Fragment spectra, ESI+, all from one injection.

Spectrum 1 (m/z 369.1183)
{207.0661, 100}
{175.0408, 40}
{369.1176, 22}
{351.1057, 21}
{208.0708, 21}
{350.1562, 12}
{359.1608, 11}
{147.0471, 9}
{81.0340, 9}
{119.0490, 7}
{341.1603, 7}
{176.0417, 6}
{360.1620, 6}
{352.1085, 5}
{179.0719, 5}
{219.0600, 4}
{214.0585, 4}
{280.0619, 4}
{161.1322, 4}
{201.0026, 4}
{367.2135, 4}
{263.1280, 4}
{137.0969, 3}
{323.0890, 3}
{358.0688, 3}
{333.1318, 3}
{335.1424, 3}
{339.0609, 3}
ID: Ion C17H21O9+, likely [M+H]+ of C17H20O9; structure open. Elutes at 3.1 min.

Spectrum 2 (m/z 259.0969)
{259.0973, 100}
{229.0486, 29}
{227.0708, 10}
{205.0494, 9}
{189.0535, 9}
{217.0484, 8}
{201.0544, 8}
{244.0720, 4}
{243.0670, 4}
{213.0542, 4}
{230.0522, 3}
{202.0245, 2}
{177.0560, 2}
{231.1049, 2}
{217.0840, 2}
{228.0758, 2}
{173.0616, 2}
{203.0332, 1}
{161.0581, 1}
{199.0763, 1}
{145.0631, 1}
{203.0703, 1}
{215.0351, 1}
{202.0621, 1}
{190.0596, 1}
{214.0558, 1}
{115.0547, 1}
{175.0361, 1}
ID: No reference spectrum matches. No confident formula. Neutral losses: CH4O to 227.0708, C2H6O to 213.0542. Elutes at 3.1 min.

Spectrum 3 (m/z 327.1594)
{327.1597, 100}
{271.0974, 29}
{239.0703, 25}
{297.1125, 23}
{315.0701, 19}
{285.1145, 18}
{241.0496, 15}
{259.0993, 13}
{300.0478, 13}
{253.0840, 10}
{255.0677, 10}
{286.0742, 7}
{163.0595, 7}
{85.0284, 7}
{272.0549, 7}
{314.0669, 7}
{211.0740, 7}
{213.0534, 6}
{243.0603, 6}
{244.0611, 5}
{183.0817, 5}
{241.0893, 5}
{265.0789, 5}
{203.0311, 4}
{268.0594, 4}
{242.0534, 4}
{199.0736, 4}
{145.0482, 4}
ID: Ion formula C20H23O4+; adduct and structure open. A better scan would help confirm this. Elutes at 3.2 min.

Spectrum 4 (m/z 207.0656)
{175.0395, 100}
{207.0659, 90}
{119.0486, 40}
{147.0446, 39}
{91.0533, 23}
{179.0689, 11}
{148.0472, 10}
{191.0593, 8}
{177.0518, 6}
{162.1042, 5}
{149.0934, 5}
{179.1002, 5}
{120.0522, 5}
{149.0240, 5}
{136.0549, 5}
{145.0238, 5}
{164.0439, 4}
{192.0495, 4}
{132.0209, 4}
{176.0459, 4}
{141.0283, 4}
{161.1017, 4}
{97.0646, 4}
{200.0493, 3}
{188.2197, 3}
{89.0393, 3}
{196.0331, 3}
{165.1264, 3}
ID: Tentatively Sinapic acid, COc1cc(C=CC(=O)O)cc(OC)c1O (C11H12O5, [M+H-H2O]+). A better scan would help confirm this. Elutes at 3.2 min.
Assigned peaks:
- 119.0486 = C8H7O+ (C3H4O3 lost)
- 147.0446 = C9H7O2+ (C2H4O2 lost)
- 149.0240 = C8H5O3+ (C3H6O lost)
- 175.0395 = C10H7O3+ (CH4O lost)
- 207.0659 = C11H11O4+ precursor
Ranked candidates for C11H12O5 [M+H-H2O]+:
- Sinapic acid, COc1cc(C=CC(=O)O)cc(OC)c1O 0.55
- not listed 0.45

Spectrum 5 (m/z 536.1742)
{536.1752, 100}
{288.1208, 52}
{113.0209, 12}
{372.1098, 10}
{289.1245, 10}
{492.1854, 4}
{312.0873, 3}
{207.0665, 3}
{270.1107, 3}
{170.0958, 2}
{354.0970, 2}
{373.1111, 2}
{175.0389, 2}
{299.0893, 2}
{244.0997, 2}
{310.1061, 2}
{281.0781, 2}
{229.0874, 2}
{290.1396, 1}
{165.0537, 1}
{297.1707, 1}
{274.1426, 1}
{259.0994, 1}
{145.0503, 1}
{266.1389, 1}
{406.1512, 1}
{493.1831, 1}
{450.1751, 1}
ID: Ion formula probably C23H31NNaO12+. A better scan would help confirm this. Elutes at 3.2 min.
Assigned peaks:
- 113.0209 = C3H6NaO3+
- 170.0958 = C12H12N+
- 270.1107 = C14H17NNaO3+
- 288.1208 = C14H19NNaO4+
- 492.1854 = C22H31NNaO10+ (CO2 lost)
- 536.1752 = C23H31NNaO12+ precursor

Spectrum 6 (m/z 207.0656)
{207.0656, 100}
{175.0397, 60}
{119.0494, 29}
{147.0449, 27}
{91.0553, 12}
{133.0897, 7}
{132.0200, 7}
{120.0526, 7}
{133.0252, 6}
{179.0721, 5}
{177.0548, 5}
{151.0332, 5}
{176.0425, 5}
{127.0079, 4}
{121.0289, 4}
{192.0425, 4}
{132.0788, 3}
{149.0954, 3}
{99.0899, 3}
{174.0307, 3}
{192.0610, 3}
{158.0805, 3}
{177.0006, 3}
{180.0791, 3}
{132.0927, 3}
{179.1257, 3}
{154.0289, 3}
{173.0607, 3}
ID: [M+H-H2O]+ of C11H12O5, probably Sinapic acid, COc1cc(C=CC(=O)O)cc(OC)c1O. Class: Cinnamic acids and derivatives. Elutes at 3.2 min.
Assigned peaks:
- 91.0553 = C7H7+ benzyl/tropylium
- 119.0494 = C8H7O+ (C3H4O3 lost)
- 121.0289 = C7H5O2+ (C4H6O2 lost)
- 147.0449 = C9H7O2+ coumaroyl acylium
- 175.0397 = C10H7O3+ (CH4O lost)
- 177.0548 = C10H9O3+ feruloyl acylium
- 207.0656 = C11H11O4+ precursor
Ranked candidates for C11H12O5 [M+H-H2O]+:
- Sinapic acid, COc1cc(C=CC(=O)O)cc(OC)c1O 0.78
- not listed 0.22

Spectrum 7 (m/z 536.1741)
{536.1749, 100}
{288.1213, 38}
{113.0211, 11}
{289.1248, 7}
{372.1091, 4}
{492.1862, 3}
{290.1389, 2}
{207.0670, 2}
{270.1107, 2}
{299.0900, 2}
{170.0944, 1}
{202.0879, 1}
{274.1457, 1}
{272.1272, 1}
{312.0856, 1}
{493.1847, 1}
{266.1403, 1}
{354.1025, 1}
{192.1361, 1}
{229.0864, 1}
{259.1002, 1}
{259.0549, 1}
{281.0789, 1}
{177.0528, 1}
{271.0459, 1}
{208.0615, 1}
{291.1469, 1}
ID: Ion formula probably C23H31NNaO12+. A better scan would help confirm this. Elutes at 3.2 min.
Assigned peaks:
- 113.0211 = C3H6NaO3+
- 270.1107 = C14H17NNaO3+
- 288.1213 = C14H19NNaO4+
- 290.1389 = C16H20NO4+
- 299.0900 = C15H16NaO5+
- 492.1862 = C22H31NNaO10+ (CO2 lost)
- 536.1749 = C23H31NNaO12+ precursor

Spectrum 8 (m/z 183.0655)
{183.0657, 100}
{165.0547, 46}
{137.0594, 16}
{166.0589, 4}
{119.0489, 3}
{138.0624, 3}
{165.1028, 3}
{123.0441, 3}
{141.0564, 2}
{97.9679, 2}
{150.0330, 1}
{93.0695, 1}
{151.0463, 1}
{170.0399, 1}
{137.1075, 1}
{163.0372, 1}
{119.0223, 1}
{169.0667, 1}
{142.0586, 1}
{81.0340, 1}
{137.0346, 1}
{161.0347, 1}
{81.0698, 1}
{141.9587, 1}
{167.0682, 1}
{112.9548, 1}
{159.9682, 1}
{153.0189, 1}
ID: Tentatively 3,5-Dihydroxyphenylpropionoic acid, O=C(O)CCc1cc(O)cc(O)c1 (C9H10O4, [M+H]+). A better scan would help confirm this. Elutes at 3.3 min.
Assigned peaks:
- 119.0489 = C8H7O+ (CH2O2 + H2O lost)
- 123.0441 = C7H7O2+ (C2H4O2 lost)
- 137.0594 = C8H9O2+ (CH2O2 lost)
- 165.0547 = C9H9O3+ (H2O lost)
- 183.0657 = C9H11O4+ precursor
Ranked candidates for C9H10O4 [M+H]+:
- 3,5-Dihydroxyphenylpropionoic acid, O=C(O)CCc1cc(O)cc(O)c1 0.57
- not listed 0.43

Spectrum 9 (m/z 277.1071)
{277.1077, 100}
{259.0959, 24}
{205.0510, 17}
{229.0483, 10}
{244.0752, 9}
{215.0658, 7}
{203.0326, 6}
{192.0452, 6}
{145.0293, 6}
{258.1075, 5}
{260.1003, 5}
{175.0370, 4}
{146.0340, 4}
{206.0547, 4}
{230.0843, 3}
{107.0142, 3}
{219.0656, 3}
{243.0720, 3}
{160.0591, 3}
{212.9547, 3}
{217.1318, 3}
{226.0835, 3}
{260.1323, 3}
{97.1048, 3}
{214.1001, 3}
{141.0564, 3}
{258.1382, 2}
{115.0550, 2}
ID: Ion formula C15H17O5+; adduct and structure open. Elutes at 3.3 min.

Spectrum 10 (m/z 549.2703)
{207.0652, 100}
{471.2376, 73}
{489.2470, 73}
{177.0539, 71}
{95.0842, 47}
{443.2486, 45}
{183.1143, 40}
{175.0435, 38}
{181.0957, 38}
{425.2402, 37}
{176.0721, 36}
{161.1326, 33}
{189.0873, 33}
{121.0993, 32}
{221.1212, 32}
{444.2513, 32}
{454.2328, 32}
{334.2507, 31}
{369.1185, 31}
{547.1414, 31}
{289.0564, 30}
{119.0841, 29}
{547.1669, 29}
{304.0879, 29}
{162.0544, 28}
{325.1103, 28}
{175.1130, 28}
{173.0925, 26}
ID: Ion formula C29H41O10+; adduct and structure open. A better scan would help confirm this. Elutes at 3.3 min.

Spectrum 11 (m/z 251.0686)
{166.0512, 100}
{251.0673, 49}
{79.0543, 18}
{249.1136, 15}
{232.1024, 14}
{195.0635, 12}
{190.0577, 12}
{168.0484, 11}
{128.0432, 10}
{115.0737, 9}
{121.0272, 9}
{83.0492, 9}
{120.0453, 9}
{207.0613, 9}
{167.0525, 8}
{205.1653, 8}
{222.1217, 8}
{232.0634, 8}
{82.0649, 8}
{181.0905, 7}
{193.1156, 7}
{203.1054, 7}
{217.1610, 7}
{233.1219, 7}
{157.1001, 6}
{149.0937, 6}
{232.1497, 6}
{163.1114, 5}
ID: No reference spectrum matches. No confident formula. Fragments with one fitting formula: 83.0492 C5H7O+, 82.0649 C5H8N+, 79.0543 C6H7+. Elutes at 3.3 min.

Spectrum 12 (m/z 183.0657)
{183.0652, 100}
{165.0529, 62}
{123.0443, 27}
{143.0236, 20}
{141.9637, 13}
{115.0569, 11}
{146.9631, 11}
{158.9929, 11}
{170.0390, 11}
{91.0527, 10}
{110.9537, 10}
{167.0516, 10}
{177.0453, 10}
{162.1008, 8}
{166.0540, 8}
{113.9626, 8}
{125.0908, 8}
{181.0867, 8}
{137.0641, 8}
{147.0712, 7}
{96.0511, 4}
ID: Ion C9H11O4+, likely [M+H]+ of C9H10O4; structure open. Elutes at 3.3 min.

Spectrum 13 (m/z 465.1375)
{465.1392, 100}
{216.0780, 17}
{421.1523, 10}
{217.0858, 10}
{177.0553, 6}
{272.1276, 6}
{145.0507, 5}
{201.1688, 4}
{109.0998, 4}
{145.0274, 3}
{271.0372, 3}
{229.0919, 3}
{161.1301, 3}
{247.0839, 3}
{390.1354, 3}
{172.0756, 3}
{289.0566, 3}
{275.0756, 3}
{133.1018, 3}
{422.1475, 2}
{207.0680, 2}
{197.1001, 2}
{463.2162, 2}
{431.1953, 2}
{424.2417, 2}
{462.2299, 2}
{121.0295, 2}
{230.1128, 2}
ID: Ion formula probably C20H26NaO11+. A better scan would help confirm this. Elutes at 3.4 min.

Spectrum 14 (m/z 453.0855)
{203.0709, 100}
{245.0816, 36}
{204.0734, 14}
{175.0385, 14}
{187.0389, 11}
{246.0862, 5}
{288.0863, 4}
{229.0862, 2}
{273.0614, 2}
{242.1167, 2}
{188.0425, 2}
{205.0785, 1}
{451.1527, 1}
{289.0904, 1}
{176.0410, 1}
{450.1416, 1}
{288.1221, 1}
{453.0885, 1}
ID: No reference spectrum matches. Candidate ion formulas, none certain: C19H16F3N4O4S+, score 0.22. Elutes at 3.4 min.

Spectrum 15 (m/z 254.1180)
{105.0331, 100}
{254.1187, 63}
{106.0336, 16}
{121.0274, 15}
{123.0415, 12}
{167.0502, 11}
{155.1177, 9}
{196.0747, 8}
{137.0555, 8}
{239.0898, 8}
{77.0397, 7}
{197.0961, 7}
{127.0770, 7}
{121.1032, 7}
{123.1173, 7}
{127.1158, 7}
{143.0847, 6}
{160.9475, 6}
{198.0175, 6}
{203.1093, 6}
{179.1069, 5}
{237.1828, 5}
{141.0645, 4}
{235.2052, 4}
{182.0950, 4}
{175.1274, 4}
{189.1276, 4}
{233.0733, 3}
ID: Ion formula probably C16H16NO2+. Elutes at 3.4 min.
Assigned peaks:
- 105.0331 = C7H5O+
- 143.0847 = C11H11+
- 167.0502 = C12H7O+ (C4H9NO lost)
- 197.0961 = C14H13O+ (C2H3NO lost)
- 254.1187 = C16H16NO2+ precursor

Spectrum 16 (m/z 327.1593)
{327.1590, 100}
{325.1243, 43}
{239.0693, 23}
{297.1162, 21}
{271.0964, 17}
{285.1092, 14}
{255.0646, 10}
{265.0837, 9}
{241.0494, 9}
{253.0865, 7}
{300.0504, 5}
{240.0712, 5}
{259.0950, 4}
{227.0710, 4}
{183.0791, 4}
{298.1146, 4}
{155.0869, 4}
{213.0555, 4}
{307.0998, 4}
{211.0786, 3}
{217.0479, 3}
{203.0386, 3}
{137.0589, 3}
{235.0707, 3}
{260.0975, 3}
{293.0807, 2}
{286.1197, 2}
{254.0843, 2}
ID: Ion formula C20H23O4+; adduct and structure open. A better scan would help confirm this. Elutes at 3.5 min.

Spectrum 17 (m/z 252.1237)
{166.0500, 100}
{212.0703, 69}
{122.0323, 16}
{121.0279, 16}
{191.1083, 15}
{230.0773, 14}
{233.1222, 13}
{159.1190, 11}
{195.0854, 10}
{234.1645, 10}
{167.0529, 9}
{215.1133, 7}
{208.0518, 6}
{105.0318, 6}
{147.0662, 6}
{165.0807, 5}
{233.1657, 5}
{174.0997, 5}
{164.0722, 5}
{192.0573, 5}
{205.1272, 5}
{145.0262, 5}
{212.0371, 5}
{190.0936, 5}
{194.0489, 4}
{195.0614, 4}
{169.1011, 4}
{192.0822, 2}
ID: Ion C13H18NO4+, likely [M+H]+ of C13H17NO4; structure open. Elutes at 3.5 min.

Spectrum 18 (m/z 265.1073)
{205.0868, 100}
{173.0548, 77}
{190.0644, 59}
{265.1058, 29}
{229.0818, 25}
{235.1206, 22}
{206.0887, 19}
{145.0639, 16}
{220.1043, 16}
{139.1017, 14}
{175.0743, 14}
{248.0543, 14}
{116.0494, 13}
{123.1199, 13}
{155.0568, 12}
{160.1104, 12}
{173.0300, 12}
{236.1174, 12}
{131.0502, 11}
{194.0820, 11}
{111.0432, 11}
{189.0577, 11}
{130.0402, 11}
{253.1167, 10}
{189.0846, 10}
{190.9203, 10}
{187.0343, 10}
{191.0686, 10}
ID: Ion formula probably C14H17O5+. Some main peaks are unassigned, so the spectrum may be mixed. Elutes at 3.5 min.

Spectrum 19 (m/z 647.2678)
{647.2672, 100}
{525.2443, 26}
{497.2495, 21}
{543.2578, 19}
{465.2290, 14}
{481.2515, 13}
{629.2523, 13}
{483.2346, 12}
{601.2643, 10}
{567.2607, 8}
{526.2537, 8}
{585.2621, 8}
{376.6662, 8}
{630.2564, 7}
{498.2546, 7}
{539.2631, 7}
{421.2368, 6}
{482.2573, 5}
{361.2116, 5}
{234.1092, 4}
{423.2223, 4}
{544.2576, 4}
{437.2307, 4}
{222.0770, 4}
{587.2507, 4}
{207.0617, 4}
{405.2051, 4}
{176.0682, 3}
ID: Ion formula probably C31H44NaO13+. A better scan would help confirm this. Elutes at 3.5 min.

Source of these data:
Sample origin: Citrus sinensis
MS platform: maXis 4G
Study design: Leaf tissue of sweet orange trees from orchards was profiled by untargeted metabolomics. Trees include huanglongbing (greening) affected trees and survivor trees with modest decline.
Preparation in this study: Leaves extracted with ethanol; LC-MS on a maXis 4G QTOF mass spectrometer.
Extract: ethanol
Method: maXis 4G LC-MS
Material: leaf
Study: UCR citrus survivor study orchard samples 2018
